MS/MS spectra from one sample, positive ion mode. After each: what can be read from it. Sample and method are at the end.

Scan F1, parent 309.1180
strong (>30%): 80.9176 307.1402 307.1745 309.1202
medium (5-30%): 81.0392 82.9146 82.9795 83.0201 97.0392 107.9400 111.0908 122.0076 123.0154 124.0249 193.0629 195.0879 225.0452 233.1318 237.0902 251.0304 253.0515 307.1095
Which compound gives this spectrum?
No confident match or formula. Elutes at 9.9 min.

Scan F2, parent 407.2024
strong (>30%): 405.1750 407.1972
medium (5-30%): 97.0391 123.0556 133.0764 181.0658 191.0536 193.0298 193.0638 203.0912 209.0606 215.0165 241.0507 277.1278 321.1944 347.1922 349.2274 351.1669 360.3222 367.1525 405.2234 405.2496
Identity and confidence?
Unknown. Elutes at 10.1 min.

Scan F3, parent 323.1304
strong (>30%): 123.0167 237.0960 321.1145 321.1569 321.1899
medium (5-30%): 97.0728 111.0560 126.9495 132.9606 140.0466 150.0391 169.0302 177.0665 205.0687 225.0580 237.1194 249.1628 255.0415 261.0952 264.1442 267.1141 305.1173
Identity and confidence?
Losses from the precursor: H2O to 305.1173. Elutes at 10.3 min.

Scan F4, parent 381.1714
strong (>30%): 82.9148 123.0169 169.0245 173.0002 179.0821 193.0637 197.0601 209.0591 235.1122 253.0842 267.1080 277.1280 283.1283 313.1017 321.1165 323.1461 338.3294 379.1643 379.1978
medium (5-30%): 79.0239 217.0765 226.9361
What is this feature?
Losses from the precursor: C6H10O4 to 235.1122. Elutes at 10.3 min.

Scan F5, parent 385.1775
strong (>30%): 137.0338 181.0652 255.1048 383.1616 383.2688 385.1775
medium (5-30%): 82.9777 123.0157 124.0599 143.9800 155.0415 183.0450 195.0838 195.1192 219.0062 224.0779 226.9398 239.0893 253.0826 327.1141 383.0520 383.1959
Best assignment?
Tentative composition C21H25N2O5+. Elutes at 10.3 min.

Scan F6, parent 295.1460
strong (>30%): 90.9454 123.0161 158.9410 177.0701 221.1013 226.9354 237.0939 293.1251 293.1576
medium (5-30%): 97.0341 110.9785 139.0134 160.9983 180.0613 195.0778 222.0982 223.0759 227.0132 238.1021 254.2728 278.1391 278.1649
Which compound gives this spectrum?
No confident match or formula. Elutes at 10.3 min.

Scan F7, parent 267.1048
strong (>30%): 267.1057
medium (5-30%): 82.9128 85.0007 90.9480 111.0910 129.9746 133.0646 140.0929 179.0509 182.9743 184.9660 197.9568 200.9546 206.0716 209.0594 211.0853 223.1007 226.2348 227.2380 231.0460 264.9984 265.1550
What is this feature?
No annotation. Elutes at 10.4 min.

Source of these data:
Instrument: maXis
Study design: Evaluation of a fecal sampling kit by LC-MS, comparing swab storage solutions of 95% versus 100% ethanol. Kit components (swabs, solutions) and solvents were run as blanks alongside human fecal swab samples.
Run type: blank
Data set: 20200205 FecalKit LCMS Evaluation
Tags: fecal, swabs
Accession: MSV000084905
